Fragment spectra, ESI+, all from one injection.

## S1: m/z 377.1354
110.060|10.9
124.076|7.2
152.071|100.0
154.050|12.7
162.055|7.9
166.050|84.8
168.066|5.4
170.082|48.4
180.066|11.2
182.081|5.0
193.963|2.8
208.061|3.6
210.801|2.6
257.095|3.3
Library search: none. Formula candidates: C18H21N2O7+ 0.80. If right, neutral C18H20N2O7, [M+H]+. Under C18H21N2O7+: fragment formulas: 182.081 C9H12NO3+, 180.066 C9H10NO3+, 170.082 C8H12NO3+, 168.066 C8H10NO3+, 166.050 C8H8NO3+, 162.055 C9H8NO2+, 154.050 C7H8NO3+, 152.071 C8H10NO2+, 124.076 C7H10NO+, 110.060 C6H8NO+. Retention 233 s.

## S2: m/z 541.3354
72.081|6.5 [C4H10N+]
86.096|4.9 [C5H12N+]
126.128|9.4 [C8H16N+]
141.103|5.4 [C7H13N2O+]
143.118|4.0 [C7H15N2O+]
169.097|4.1 [C8H13N2O2+]
183.150|34.4 [C10H19N2O+]
189.123|3.1
211.145|51.7 [C11H19N2O2+]
240.135|16.7 [C13H20O4+•]
254.187|5.8 [C13H24N3O2+]
282.183|67.0
325.225|12.5
339.203|4.3 [C16H27N4O4+]
353.168|3.9
353.220|100.0
355.410|2.7
389.906|2.1
424.296|4.0
428.255|2.8
452.290|22.5
491.457|2.1
535.054|2.6
541.335|9.7 [C25H45N6O7+ precursor]
C25H45N6O7+; most likely C25H44N6O7 as [M+H]+. No structure assigned. A better scan would help confirm this. Retention 208 s.

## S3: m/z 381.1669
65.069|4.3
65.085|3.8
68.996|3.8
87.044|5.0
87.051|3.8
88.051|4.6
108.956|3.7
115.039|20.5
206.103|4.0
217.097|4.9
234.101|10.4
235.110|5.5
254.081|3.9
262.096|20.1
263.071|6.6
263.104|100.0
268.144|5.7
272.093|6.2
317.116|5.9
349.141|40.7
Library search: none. No confident formula. Mass differences fit CH4O to 349.141. Low-mass fragments fit 115.039 C5H7O3+. Retention 217 s.

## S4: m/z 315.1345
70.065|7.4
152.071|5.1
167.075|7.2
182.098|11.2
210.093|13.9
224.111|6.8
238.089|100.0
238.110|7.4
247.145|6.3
Tentative composition C17H19N2O4+. Much of the strong signal is not assigned to this ion. Retention 232 s.

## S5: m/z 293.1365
69.070|7.1 [C5H9+]
96.080|13.0
152.056|20.5
179.067|32.9 [C8H12NaO3+]
180.051|3.8
191.067|14.6 [C9H12NaO3+]
230.104|5.8
247.130|100.0 [C13H20NaO3+ (loss of CH2O2)]
293.136|4.3 [C14H22NaO5+ precursor]
Tentative composition C14H22NaO5+. This ion alone may not settle the call. Retention 222 s.

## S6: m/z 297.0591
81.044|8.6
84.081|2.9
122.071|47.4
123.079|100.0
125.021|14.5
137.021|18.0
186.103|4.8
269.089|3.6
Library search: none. No confident formula. Low-mass fragments fit 122.071 C6H8N3+, 81.044 C4H5N2+. Retention 219 s.

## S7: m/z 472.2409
70.065|8.7 [C4H8N+]
72.081|7.0 [C4H10N+]
76.087|3.4
84.044|5.7 [C4H6NO+]
86.096|12.1 [C5H12N+]
110.060|6.0 [C6H8NO+]
128.071|3.5
141.102|3.3
142.086|40.8 [C7H12NO2+]
167.082|26.0 [C8H11N2O2+]
170.081|8.8 [C8H12NO3+]
184.109|5.1
186.125|3.6
199.108|100.0 [C9H15N2O3+]
212.103|14.2 [C9H14N3O3+]
213.088|11.1 [C9H13N2O4+]
227.103|90.0 [C10H15N2O4+]
229.118|3.6
270.146|8.9
277.237|3.7
280.165|3.5
310.103|5.3 [C13H16N3O6+]
326.174|4.3
341.147|27.5
342.131|57.0
343.201|9.3
455.212|4.8 [C20H31N4O8+ (loss of NH3)]
472.244|3.7 [C20H34N5O8+ precursor]
Tentative composition C20H34N5O8+. Retention 205 s.

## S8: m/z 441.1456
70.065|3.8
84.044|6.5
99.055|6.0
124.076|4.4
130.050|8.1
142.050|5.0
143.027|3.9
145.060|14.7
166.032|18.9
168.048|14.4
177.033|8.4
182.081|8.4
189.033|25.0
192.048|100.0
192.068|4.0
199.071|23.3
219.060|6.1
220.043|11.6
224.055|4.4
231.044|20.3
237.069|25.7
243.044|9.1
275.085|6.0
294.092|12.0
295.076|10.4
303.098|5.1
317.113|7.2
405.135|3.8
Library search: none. Formula candidates: C18H25N4O7S+ 0.08. Low-mass fragments fit 145.060 C5H9N2O3+, 142.050 C6H8NO3+, 130.050 C5H8NO3+, 99.055 C4H7N2O+, 84.044 C4H6NO+. Retention 216 s.

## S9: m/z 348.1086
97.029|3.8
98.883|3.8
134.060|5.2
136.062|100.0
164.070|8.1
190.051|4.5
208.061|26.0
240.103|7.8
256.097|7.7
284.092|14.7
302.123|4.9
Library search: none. No confident formula. Mass differences fit CH2O2 + H2O to 284.092. Low-mass fragments fit 136.062 C5H6N5+. Possible markers: 136.062 (protonated adenine). Retention 225 s.

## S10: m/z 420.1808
70.065|3.9
71.049|37.2 [C4H7O+]
76.022|74.5 [C2H6NS+]
84.044|13.2 [C4H6NO+]
87.026|81.8 [C4H7S+]
95.086|8.0 [C7H11+]
112.112|8.6 [C7H14N+]
113.096|30.8 [C7H13O+]
116.017|22.2 [C4H6NOS+]
127.058|2.9
129.064|2.7
129.073|20.2 [C7H13S+]
130.050|9.0 [C5H8NO3+]
130.069|2.1
142.032|2.9
144.012|20.0 [C5H6NO2S+]
162.022|96.1 [C5H8NO3S+]
170.100|7.6 [C9H16NS+]
170.116|2.3
171.084|5.0 [C9H15OS+]
179.049|80.1
187.054|2.6
188.110|18.5 [C9H18NOS+]
215.049|4.1
233.059|20.1 [C8H13N2O4S+]
273.127|100.0 [C12H21N2O3S+]
286.093|3.2
345.148|7.2 [C15H25N2O5S+ (loss of C2H5NO2)]
C17H30N3O7S+; most likely C17H29N3O7S as [M+H]+. No structure assigned. Class: Carboxylic acids and derivatives. Retention 221 s.

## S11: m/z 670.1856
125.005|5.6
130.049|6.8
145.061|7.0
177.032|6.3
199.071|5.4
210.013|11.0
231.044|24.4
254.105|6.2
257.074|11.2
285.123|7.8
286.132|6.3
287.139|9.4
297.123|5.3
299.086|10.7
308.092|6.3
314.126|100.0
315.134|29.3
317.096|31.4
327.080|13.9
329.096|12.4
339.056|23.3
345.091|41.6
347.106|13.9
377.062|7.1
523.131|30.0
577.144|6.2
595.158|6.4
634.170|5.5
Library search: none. No confident formula. Low-mass fragments fit 145.061 C5H9N2O3+, 130.049 C5H8NO3+. Retention 224 s.

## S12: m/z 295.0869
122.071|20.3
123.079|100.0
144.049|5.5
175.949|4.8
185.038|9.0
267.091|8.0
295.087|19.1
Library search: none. Formula candidates: C12H15N4O3S+ 0.44. Low-mass fragments fit 122.071 C6H8N3+. Retention 214 s.

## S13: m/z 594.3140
86.096|100.0 [C5H12N+]
136.076|34.8 [C8H10NO+]
157.134|15.6 [C8H17N2O+]
185.129|28.0 [C9H17N2O2+]
249.161|15.9
253.192|15.8 [C14H25N2O2+]
277.157|9.0
297.110|29.0 [C16H15N3O3+•]
298.215|17.2
433.279|4.8
Tentative composition C28H44N5O9+. Retention 229 s.
Chance of each structure for C28H43N5O9 [M+H]+: 12% CCC(C)C(N)C(=O)NC(C)C(=O)NC(CC(C)C)C(=O)NC(Cc1ccc(O)cc1)C(=O)NC(CC(=O)O)C(=O)O (in silico); 88% something else

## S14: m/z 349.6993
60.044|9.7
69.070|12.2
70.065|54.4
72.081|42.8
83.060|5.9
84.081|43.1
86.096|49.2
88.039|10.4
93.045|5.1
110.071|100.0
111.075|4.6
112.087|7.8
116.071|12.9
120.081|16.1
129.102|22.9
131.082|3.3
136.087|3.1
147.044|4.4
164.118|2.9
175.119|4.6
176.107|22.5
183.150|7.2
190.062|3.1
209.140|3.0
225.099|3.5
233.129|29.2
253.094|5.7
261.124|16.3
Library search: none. No confident formula. Low-mass fragments fit 129.102 C6H13N2O+, 120.081 C8H10N+, 116.071 C5H10NO2+, 112.087 C5H10N3+, 110.071 C5H8N3+, 93.045 C5H5N2+, 88.039 C3H6NO2+, 86.096 C5H12N+, 84.081 C5H10N+, 83.060 C4H7N2+, 72.081 C4H10N+, 70.065 C4H8N+, 69.070 C5H9+, 60.044 C2H6NO+. Possible markers: 120.081 (phenylalanine immonium), 110.071 (histidine immonium), 86.096 (leucine or isoleucine immonium). Retention 218 s.

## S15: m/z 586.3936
126.128|4.9 [C8H16N+]
141.102|3.3
143.117|4.3 [C7H15N2O+]
169.097|3.5
183.149|17.4 [C10H19N2O+]
189.123|2.4
211.144|35.6 [C11H19N2O2+]
240.135|12.5 [C11H18N3O3+]
254.186|4.6 [C13H24N3O2+]
282.146|2.6
282.181|53.0 [C14H24N3O3+]
311.209|2.1
325.224|12.6 [C16H29N4O3+]
339.203|4.7 [C16H27N4O4+]
353.218|100.0 [C17H29N4O4+]
424.293|5.0 [C21H38N5O4+]
428.249|3.9
452.287|34.1 [C22H38N5O5+]
541.334|33.5 [C25H45N6O7+ (loss of C2H7N)]
Tentative composition C27H52N7O7+. Retention 207 s.

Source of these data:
Organism or sample type: Burkholderia
Acquired on: Orbitrap ID-X
Study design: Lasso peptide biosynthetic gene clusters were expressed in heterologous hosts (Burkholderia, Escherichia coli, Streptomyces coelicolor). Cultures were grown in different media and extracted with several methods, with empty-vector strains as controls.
Medium: M20
Extract: methanol pellet extraction
Method: Orbitrap ID-X LC-MS/MS
Data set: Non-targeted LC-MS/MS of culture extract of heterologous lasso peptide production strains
